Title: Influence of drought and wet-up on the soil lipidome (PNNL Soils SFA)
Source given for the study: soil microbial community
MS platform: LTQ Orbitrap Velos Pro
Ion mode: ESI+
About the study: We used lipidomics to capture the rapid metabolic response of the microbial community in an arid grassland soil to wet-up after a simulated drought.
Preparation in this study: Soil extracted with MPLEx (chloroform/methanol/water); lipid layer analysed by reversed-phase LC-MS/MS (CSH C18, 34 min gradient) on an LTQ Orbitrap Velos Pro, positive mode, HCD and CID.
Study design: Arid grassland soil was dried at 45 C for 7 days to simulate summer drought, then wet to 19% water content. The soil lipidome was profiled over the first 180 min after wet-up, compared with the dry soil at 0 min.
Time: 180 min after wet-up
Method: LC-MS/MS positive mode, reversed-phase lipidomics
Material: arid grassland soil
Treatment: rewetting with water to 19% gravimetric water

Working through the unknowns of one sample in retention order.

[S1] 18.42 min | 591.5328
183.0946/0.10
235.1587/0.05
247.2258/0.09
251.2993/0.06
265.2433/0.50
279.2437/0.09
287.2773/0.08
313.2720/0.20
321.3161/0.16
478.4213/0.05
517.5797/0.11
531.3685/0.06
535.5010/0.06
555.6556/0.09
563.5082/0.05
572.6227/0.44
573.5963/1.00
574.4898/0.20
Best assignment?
Ion formula probably C38H71O4+.

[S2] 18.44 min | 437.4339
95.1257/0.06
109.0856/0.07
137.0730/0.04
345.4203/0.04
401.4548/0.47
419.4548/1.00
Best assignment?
Composition C29H57O2+; not identified further. This scan alone may not settle the call. Some main peaks are unassigned, so the spectrum may be mixed.

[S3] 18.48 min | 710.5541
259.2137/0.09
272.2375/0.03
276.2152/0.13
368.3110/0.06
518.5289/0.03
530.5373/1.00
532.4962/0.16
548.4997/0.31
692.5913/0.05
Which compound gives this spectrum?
Ion formula probably C41H76NO8+. This scan alone may not settle the call.

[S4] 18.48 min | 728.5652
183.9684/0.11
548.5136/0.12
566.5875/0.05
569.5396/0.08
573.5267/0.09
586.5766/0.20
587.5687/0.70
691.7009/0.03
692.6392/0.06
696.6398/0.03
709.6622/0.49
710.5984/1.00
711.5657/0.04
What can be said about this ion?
Ion formula probably C41H78NO9+. This scan alone may not settle the call. Some main peaks are unassigned, so the spectrum may be mixed.

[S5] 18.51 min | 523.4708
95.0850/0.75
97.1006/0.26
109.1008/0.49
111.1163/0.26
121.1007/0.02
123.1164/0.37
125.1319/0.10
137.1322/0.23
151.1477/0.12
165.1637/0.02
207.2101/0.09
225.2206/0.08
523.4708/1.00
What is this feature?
Ion formula probably C33H63O4+.
Peaks:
95.0850 C7H11+
97.1006 C7H13+
109.1008 C8H13+
111.1163 C8H15+
123.1164 C9H15+
125.1319 C9H17+
137.1322 C10H17+
151.1477 C11H19+
207.2101 C15H27+
225.2206 C15H29O+
523.4708 C33H63O4+ (precursor)

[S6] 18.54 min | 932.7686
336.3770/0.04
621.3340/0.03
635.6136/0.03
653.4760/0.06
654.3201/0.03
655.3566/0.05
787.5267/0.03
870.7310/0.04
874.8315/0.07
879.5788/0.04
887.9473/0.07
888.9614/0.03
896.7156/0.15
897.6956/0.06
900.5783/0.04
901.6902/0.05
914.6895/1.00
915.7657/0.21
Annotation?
Ion formula probably C60H102NO6+.

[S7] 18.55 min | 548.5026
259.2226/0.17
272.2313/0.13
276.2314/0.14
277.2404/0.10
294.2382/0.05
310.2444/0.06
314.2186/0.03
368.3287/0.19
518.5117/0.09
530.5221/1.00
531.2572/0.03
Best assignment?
Composition C35H66NO3+; not identified further. This scan alone may not settle the call. Some main peaks are unassigned, so the spectrum may be mixed.

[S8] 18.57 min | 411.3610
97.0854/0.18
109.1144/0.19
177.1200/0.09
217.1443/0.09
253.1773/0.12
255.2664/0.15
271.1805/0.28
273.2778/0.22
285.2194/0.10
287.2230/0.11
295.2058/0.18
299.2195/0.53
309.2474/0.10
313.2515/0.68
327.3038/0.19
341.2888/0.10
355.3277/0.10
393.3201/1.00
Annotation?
Composition C29H47O+; not identified further. This scan alone may not settle the call. Some main peaks are unassigned, so the spectrum may be mixed.

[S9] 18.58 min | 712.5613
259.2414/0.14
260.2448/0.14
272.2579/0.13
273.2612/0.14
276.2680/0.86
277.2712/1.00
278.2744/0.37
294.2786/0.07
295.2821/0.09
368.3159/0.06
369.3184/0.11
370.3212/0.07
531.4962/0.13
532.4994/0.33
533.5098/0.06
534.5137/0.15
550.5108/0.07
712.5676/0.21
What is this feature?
Composition C41H76NO8+; not identified further. The selected precursor is its M+2 isotope peak.

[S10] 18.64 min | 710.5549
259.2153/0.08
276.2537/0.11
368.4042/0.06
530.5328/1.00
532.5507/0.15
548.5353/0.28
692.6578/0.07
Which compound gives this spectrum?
Ion formula probably C41H76NO8+. This scan alone may not settle the call.

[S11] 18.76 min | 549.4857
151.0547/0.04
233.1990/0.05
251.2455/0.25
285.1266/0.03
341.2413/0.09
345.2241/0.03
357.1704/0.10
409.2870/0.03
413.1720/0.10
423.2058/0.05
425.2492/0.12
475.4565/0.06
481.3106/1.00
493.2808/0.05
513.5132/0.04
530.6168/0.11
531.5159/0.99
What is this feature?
Composition C35H65O4+; not identified further. This scan alone may not settle the call. Some main peaks are unassigned, so the spectrum may be mixed.

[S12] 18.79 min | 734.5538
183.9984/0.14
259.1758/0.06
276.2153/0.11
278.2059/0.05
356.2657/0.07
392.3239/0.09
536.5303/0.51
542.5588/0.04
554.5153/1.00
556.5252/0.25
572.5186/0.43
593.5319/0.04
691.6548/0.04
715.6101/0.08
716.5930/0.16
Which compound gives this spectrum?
Composition C43H76NO8+; not identified further. This scan alone may not settle the call.

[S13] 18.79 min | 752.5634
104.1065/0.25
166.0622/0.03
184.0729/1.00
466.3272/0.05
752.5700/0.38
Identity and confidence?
Ranked ion formulas (unconfirmed): C41H79NNaO9+ (90% of fragment height). Small ions: 104.1065 C5H14NO+. Commonly read as 104.1065 (choline), though other structures fit.

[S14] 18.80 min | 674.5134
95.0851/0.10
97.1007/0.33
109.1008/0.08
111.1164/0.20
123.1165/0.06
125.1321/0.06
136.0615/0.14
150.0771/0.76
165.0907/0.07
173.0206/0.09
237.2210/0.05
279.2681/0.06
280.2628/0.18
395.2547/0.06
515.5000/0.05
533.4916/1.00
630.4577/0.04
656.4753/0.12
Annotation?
C37H73NO7P+; most likely C37H72NO7P as [M+H]+. No structure assigned. Likely class: Glycerophospholipids.
Peaks:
95.0851 C7H11+
97.1007 C7H13+
109.1008 C8H13+
111.1164 C8H15+
123.1165 C9H15+
125.1321 C9H17+
165.0907 C10H13O2+
173.0206 C3H10O6P+
237.2210 C16H29O+
279.2681 C19H35O+
280.2628 C18H34NO+
395.2547 C19H40O6P+
515.5000 C32H67O4+
533.4916 C35H65O3+
656.4753 C37H69O7P+•

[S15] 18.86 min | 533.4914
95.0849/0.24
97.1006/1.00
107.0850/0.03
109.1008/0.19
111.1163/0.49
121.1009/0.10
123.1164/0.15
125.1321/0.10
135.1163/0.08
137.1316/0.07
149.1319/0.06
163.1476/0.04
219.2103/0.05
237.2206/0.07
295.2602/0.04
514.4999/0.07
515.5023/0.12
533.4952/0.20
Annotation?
Ion formula probably C35H65O3+.
Peaks:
95.0849 C7H11+
97.1006 C7H13+
109.1008 C8H13+
111.1163 C8H15+
121.1009 C9H13+
123.1164 C9H15+
125.1321 C9H17+
135.1163 C10H15+
137.1316 C10H17+
149.1319 C11H17+
219.2103 C16H27+
237.2206 C16H29O+
533.4952 C35H65O3+ (precursor)

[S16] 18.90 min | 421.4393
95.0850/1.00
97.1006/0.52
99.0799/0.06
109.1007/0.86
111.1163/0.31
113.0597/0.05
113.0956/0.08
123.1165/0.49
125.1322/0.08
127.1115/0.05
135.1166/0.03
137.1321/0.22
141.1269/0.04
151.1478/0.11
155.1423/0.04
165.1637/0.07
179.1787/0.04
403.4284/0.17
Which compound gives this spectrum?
C29H57O+; most likely C29H56O as [M+H]+. No structure assigned.
Structure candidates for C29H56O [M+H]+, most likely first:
0.18 nonacos-10-en-2-one, CCCCCCCCCCCCCCCCCCC=CCCCCCCCC(C)=O
0.82 other
Peaks:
95.0850 C7H11+
97.1006 C7H13+
99.0799 C6H11O+
109.1007 C8H13+
111.1163 C8H15+
113.0956 C7H13O+
123.1165 C9H15+
125.1322 C9H17+
127.1115 C8H15O+
137.1321 C10H17+
151.1478 C11H19+
155.1423 C10H19O+
165.1637 C12H21+
179.1787 C13H23+
403.4284 C29H55+ (loss of H2O)

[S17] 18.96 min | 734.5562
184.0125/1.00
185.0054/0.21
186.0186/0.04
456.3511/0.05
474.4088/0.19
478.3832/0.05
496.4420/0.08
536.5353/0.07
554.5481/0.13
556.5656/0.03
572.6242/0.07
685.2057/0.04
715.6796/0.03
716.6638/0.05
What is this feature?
Ion formula probably C43H76NO8+. This scan alone may not settle the call. Some main peaks are unassigned, so the spectrum may be mixed.

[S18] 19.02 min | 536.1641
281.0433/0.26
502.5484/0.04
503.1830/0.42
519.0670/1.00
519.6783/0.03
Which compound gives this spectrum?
Likely siloxane background ion. This scan alone may not settle the call.

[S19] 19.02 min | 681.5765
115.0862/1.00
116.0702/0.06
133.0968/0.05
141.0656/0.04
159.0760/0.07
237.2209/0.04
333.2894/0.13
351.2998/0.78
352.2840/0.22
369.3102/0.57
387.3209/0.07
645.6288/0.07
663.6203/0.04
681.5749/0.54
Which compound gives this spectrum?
Tentatively CCCCCCCCCCCCCC(CC(=O)NC(CCCN)C(=O)O)OC(=O)CC(O)CCCCCCCC1CC1CCCCCC or a related isomer (C40H76N2O6, [M+H]+).
Structure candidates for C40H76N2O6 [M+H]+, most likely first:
0.30 CCCCCCCCCCCCCC(CC(=O)NC(CCCN)C(=O)O)OC(=O)C(O)CCCCCCCCC1CC1CCCCCC
0.30 CCCCCCCCCCCCCC(CC(=O)NC(CCCN)C(=O)O)OC(=O)CC(O)CCCCCCCC1CC1CCCCCC
0.40 other
Peaks:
115.0862 C5H11N2O+
116.0702 C5H10NO2+
133.0968 C5H13N2O2+
159.0760 C6H11N2O3+
333.2894 C21H37N2O+
351.2998 C21H39N2O2+
352.2840 C21H38NO3+
369.3102 C21H41N2O3+
387.3209 C21H43N2O4+
681.5749 C40H77N2O6+ (precursor)

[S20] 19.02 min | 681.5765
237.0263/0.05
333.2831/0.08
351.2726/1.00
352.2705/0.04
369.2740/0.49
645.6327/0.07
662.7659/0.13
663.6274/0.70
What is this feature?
Tentatively CCCCCCCCCCCCCC(CC(=O)NC(CCCN)C(=O)O)OC(=O)CC(O)CCCCCCCC1CC1CCCCCC or a related isomer (C40H76N2O6, [M+H]+). This scan alone may not settle the call.
Structure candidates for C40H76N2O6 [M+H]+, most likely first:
0.30 CCCCCCCCCCCCCC(CC(=O)NC(CCCN)C(=O)O)OC(=O)C(O)CCCCCCCCC1CC1CCCCCC
0.29 CCCCCCCCCCCCCC(CC(=O)NC(CCCN)C(=O)O)OC(=O)CC(O)CCCCCCCC1CC1CCCCCC
0.41 other
Peaks:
351.2726 C18H39O6+
369.2740 C20H37N2O4+

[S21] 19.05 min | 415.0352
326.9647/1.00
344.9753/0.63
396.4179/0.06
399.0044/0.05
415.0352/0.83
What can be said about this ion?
Likely inorganic or metal-containing ion.

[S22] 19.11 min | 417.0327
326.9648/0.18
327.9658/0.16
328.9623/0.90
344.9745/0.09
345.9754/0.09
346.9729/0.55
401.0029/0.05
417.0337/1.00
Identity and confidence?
Likely inorganic or metal-containing ion.

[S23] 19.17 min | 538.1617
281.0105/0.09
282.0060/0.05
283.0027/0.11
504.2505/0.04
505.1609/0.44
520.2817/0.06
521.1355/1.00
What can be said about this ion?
Ranked ion formulas (unconfirmed): C21H27F3N3O10+ (83% of fragment height). Losses from the precursor: NH3 to 521.1355.

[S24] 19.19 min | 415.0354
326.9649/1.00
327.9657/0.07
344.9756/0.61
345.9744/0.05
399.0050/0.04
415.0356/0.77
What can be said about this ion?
Likely inorganic or metal-containing ion.

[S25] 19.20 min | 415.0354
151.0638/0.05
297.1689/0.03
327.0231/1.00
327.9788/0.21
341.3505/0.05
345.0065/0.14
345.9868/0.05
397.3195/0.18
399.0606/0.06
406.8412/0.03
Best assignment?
Likely inorganic or metal-containing ion. This scan alone may not settle the call.
